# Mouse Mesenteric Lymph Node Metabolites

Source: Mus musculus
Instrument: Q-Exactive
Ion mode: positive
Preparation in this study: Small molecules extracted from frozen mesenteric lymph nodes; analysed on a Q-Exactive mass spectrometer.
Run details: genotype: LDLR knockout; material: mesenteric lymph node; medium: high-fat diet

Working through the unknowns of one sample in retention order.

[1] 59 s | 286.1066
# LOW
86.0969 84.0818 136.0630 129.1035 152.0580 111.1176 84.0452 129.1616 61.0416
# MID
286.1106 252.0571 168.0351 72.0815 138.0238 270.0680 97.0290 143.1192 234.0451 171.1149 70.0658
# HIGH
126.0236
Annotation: Fragments with one fitting formula: 143.1192 C7H15N2O+, 129.1035 C6H13N2O+, 111.1176 C8H15+, 86.0969 C5H12N+, 84.0818 C5H10N+, 84.0452 C4H6NO+, 72.0815 C4H10N+, 70.0658 C4H8N+.

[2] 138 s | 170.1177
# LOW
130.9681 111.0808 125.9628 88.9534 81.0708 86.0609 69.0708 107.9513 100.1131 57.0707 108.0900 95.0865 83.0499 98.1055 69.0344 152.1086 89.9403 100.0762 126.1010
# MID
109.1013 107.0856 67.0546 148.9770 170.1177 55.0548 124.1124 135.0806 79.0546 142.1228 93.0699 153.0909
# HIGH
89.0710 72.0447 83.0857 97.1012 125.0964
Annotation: The ion is C9H16NO2+. Estimated probability 1.00.
Peak formulas, by exact mass: 170.1177 precursor; 153.0909 C9H13O2+ (NH3 lost); 142.1228 C8H16NO+ (CO lost); 135.0806 C9H11O+ (H2O + NH3 lost); 125.0964 C8H13O+ (CH3NO lost); 124.1124 C8H14N+ (CH2O2 lost); 111.0808 C7H11O+ (C2H5NO lost); 109.1013 C8H13+ (CH3NO2 lost); 107.0856 C8H11+ (CH5NO2 lost); 100.1131 C6H14N+ (C3H2O2 lost); 97.1012 C7H13+ (C2H3NO2 lost); 95.0865 C7H11+ (C2H5NO2 lost); 93.0699 C7H9+ (C2H7NO2 lost); 86.0609 C4H8NO+ (C5H8O lost); 83.0857 C6H11+ (C3H5NO2 lost); 83.0499 C5H7O+ (C4H9NO lost); 81.0708 C6H9+ (C3H7NO2 lost); 79.0546 C6H7+ (C3H9NO2 lost); 72.0447 C3H6NO+ (C6H10O lost); 69.0708 C5H9+; 69.0344 C4H5O+; 67.0546 C5H7+; 57.0707 C4H9+; 55.0548 C4H7+

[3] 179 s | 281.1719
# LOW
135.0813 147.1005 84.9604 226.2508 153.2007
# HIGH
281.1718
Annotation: Tentative composition C14H26NaO4+.

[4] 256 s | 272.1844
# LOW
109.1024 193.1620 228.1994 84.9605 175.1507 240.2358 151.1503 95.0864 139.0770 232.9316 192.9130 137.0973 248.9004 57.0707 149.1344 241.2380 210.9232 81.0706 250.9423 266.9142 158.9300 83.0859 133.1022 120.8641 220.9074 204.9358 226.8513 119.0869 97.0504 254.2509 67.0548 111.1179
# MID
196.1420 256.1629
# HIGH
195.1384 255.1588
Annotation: Ion C14H26NO4+, likely [M+NH4]+ of C14H22O4; structure open. A better scan would help confirm this. Estimated probability 0.90.
Peak formulas, by exact mass: 255.1588 C14H23O4+ (NH3 lost); 195.1384 C12H19O2+ (C2H7NO2 lost); 137.0973 C9H13O+; 109.1024 C8H13+; 95.0864 C7H11+

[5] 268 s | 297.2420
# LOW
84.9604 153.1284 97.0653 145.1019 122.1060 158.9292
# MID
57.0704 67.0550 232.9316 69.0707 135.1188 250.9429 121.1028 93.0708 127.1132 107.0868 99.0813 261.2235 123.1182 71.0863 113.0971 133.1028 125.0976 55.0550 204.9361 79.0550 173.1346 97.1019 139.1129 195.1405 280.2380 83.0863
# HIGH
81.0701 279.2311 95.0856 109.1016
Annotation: Tentatively the lipid FA 18:1;O2 (C18H34O4, [M+H-H2O]+). Estimated probability 0.52.
Peak formulas, by exact mass: 279.2311 C18H31O2+ (H2O lost); 261.2235 C18H29O+ (2 H2O lost); 153.1284 C10H17O+; 145.1019 C11H13+; 139.1129 C9H15O+; 123.1182 C9H15+; 113.0971 C7H13O+; 109.1016 C8H13+; 107.0868 C8H11+; 99.0813 C6H11O+; 97.1019 C7H13+; 97.0653 C6H9O+; 95.0856 C7H11+; 93.0708 C7H9+; 83.0863 C6H11+; 81.0701 C6H9+; 79.0550 C6H7+; 71.0863 C5H11+; 69.0707 C5H9+; 67.0550 C5H7+; 57.0704 C4H9+; 55.0550 C4H7+

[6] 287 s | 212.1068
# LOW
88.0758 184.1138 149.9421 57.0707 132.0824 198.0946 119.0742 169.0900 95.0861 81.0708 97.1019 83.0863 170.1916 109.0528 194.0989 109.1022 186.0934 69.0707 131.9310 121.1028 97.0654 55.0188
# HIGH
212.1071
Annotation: Fragments with one fitting formula: 109.1022 C8H13+, 97.1019 C7H13+, 95.0861 C7H11+, 88.0758 C4H10NO+, 83.0863 C6H11+, 81.0708 C6H9+, 69.0707 C5H9+, 57.0707 C4H9+, 55.0188 C3H3O+.

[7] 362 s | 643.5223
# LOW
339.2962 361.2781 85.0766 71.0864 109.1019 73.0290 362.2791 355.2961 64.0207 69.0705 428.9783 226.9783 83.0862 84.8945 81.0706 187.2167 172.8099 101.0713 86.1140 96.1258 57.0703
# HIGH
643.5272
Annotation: Tentative composition C39H72NaO5+. This ion alone may not settle the call.

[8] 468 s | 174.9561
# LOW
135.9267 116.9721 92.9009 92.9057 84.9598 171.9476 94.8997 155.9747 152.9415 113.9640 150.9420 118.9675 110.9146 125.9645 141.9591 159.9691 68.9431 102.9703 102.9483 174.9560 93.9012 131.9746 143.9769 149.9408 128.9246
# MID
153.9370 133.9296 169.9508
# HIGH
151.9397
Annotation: Reads as inorganic or metal-containing ion. Estimated probability 0.80.

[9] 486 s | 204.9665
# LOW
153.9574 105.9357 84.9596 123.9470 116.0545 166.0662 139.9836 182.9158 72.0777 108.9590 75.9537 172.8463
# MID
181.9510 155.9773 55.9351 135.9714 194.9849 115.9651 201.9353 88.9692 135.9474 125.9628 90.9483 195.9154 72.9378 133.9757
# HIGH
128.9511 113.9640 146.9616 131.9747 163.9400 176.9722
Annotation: Reads as inorganic or metal-containing ion. Estimated probability 0.80.
